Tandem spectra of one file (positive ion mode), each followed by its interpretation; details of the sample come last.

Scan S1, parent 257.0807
71.931 : 4, 75.927 : 4
76.021 : 4, 116.142 : 4
119.049 : 26 C8H7O+, 135.043 : 5 C8H7O2+
140.068 : 69, 147.044 : 61 C9H7O2+
159.081 : 8 C11H11O+ (loss of C4H2O3), 183.080 : 7 C13H11O+ (loss of C2H2O3)
187.075 : 17 C12H11O2+ (loss of C3H2O2), 197.060 : 6 C13H9O2+ (loss of C2H4O2)
211.075 : 36 C14H11O2+ (loss of CH2O2), 215.070 : 31 C13H11O3+ (loss of C2H2O)
218.135 : 5, 229.086 : 27 C14H13O3+ (loss of CO)
239.069 : 30 C15H11O3+ (loss of H2O), 257.081 : 100 C15H13O4+ (precursor)
Which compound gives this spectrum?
Composition C15H13O4+; not identified further. Retention 178 s.

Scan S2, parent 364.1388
107.049 : 9 C7H7O+, 140.150 : 5
221.096 : 7 C16H13O+, 225.091 : 20 C15H13O2+
239.107 : 7 C16H15O2+, 249.091 : 11 C17H13O2+
267.101 : 100 C17H15O3+ (loss of CH7NO4), 268.103 : 9
283.097 : 8 C17H15O4+ (loss of CH7NO3), 285.111 : 27 C17H17O4+ (loss of CH5NO3)
356.035 : 7
Identity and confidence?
Composition C18H22NO7+; not identified further. This scan alone may not settle the call. Retention 180 s.

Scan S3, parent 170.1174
56.965 : 7, 74.918 : 6
79.035 : 7, 85.865 : 6
86.089 : 7, 89.071 : 14
95.086 : 8 C7H11+ (loss of C2H5NO2), 109.065 : 8 C7H9O+ (loss of C2H7NO)
123.080 : 8 C8H11O+ (loss of CH5NO), 138.091 : 100 C8H12NO+ (loss of CH4O)
146.981 : 17, 170.117 : 46 C9H16NO2+ (precursor)
Which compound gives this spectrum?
C9H16NO2+; most likely C9H15NO2 as [M+H]+. No structure assigned. Retention 181 s.

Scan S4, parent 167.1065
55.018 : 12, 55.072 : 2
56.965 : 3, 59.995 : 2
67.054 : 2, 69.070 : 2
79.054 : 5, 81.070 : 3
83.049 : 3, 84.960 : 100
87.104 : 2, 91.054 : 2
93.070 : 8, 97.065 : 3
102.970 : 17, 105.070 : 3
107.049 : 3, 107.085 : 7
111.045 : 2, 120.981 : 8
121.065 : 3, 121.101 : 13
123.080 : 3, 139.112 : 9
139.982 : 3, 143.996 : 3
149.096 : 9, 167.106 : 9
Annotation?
Composition C10H15O2+; not identified further. Some main peaks are unassigned, so the spectrum may be mixed. Retention 182 s.

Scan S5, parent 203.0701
56.965 : 7, 69.070 : 7
70.957 : 6, 83.085 : 8
107.943 : 9, 111.044 : 12 C6H7O2+ (loss of C6H4O)
129.069 : 8 C10H9+ (loss of C2H2O3), 131.085 : 35 C10H11+ (loss of C2O3)
144.057 : 17 C10H8O+•, 145.065 : 41 C10H9O+ (loss of C2H2O2)
157.065 : 10 C11H9O+ (loss of CH2O2), 159.080 : 48 C11H11O+ (loss of CO2)
161.059 : 20 C10H9O2+ (loss of C2H2O), 161.887 : 8
175.075 : 8 C11H11O2+ (loss of CO), 184.169 : 100
203.070 : 25 C12H11O3+ (precursor)
Which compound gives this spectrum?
Composition C12H11O3+; not identified further. Retention 184 s.

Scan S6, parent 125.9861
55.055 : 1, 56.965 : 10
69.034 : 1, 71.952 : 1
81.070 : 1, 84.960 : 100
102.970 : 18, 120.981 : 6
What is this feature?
Probably not a sample metabolite as such: calcium adduct ion, CaC3H4NO2+. Retention 185 s.

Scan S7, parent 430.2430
79.115 : 3, 81.070 : 9 C6H9+
84.081 : 14 C5H10N+ tetrahydropyridinium (piperidine type), 95.085 : 4 C7H11+
99.044 : 9 C5H7O2+, 102.091 : 10 C5H12NO+
103.095 : 3, 115.039 : 14 C5H7O3+ from *C(=O)CCC(=O)OC
123.117 : 29 C9H15+, 142.908 : 4
159.065 : 26 C7H11O4+ from *CCOC(=O)CCC(=O)OC, 216.123 : 100 C10H18NO4+
217.127 : 7, 242.139 : 6 C12H20NO4+
281.148 : 4, 318.709 : 4
347.846 : 4, 349.197 : 5
430.243 : 26 C21H36NO8+ (precursor)
Annotation?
Likely COC(=O)CCC(=O)OCCN1C(C)(C)CC(OC(=O)CCC(=O)OC)CC1(C)C (C21H35NO8, [M+H]+). Retention 185 s.
Chance of each structure for C21H35NO8 [M+H]+: COC(=O)CCC(=O)OCCN1C(C)(C)CC(OC(=O)CCC(=O)OC)CC1(C)C 77% | none of these 23%

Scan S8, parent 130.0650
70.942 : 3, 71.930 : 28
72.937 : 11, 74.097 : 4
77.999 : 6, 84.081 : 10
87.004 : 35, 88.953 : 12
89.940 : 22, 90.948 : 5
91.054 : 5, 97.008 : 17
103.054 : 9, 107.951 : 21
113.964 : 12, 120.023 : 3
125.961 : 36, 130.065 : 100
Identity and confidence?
Tentative composition C9H8N+. Some main peaks are unassigned, so the spectrum may be mixed. Retention 188 s.

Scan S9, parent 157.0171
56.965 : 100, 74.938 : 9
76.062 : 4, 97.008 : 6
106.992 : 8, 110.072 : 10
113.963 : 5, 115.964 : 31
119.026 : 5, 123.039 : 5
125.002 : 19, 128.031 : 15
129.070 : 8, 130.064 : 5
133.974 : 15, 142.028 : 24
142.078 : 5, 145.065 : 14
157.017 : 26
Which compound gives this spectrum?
Reads as inorganic or metal-containing ion. This scan alone may not settle the call. Retention 189 s.

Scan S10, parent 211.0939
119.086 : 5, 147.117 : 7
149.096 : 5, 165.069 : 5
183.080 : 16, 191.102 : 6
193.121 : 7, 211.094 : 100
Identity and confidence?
Composition C9H16NaO4+; not identified further. This scan alone may not settle the call. Retention 189 s.

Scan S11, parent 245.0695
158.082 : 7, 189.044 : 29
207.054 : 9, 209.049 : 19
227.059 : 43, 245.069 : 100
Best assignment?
Reads as metal adduct ion. Retention 189 s.

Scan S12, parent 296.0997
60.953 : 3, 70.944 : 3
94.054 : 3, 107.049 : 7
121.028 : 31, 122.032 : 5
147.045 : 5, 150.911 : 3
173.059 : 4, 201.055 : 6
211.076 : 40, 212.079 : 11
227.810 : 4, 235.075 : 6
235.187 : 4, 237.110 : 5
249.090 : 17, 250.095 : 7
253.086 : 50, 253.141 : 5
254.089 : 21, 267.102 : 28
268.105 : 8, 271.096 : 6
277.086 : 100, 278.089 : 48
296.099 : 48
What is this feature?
Tentative composition C18H15O4+. The selected precursor is its M+1 isotope peak. Retention 190 s.

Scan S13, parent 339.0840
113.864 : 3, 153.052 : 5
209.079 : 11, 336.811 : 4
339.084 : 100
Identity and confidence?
Tentative composition C17H16NaO6+. Retention 191 s.

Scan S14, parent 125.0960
55.018 : 15 C3H3O+ (loss of C5H10), 55.055 : 92 C4H7+ (loss of C4H6O)
55.935 : 2, 56.058 : 3
56.965 : 8, 57.034 : 3
59.050 : 2, 67.055 : 18 C5H7+ (loss of C3H6O)
69.034 : 6 C4H5O+ (loss of C4H8), 69.070 : 23 C5H9+ (loss of C3H4O)
79.054 : 27 C6H7+ (loss of C2H6O), 81.070 : 44 C6H9+ (loss of C2H4O)
82.073 : 2, 83.049 : 10 C5H7O+ (loss of C3H6)
83.086 : 10 C6H11+ (loss of C2H2O), 84.960 : 39
91.054 : 3, 95.086 : 2
96.081 : 4, 97.065 : 2
97.101 : 44 C7H13+ (loss of CO), 98.105 : 2
102.970 : 7, 105.070 : 2
107.085 : 21 C8H11+ (loss of H2O), 109.065 : 1
120.981 : 2, 125.096 : 100 C8H13O+ (precursor)
Identity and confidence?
C8H13O+; most likely C8H12O as [M+H]+. No structure assigned. Retention 191 s.

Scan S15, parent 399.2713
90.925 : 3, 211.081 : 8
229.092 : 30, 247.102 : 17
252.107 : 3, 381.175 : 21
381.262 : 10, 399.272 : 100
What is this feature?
Tentative composition C20H40NaO6+. Retention 192 s.

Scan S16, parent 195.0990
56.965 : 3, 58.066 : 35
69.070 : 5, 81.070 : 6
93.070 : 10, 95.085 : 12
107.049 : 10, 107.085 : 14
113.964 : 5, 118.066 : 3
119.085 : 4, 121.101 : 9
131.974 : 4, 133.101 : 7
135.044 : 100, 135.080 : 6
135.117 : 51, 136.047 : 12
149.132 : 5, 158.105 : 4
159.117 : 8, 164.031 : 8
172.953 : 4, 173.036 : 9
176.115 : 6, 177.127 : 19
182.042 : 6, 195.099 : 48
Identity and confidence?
Tentative composition C9H16NaO3+. The call may need more than this one scan. Retention 192 s.

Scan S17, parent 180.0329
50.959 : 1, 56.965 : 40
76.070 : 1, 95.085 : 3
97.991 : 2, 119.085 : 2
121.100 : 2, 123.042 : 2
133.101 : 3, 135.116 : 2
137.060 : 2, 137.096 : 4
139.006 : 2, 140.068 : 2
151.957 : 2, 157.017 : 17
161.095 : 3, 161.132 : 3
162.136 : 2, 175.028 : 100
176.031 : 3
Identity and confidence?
Probably not a sample metabolite as such: calcium adduct ion, CaC7H10NO2+. Retention 194 s.

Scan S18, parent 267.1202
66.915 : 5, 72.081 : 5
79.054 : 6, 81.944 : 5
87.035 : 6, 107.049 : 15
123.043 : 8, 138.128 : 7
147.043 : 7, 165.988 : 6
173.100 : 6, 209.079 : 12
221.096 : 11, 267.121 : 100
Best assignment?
Tentative composition C12H20NaO5+. Another ion of the same compound would help confirm this. Retention 197 s.

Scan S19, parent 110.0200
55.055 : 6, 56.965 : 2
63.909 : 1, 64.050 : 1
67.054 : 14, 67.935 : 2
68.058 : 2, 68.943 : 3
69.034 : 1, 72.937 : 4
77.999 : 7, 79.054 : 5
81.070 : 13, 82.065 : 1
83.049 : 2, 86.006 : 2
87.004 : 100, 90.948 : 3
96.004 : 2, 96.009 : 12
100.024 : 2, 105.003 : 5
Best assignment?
Probably not a sample metabolite as such: magnesium adduct ion, MgC2H4N3O+. This scan alone may not settle the call. Retention 199 s.

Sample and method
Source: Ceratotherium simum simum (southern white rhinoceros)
Instrument: Q Exactive
Health: healthy
Extract: methanol-water (1:1)
Setting: zoo
Method: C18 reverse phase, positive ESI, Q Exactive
Sex: female
Material: feces
Latitude and longitude as deposited: 32.88 N, 117.23 W
Title: SD Zoo - Rhino fecal samples 2019
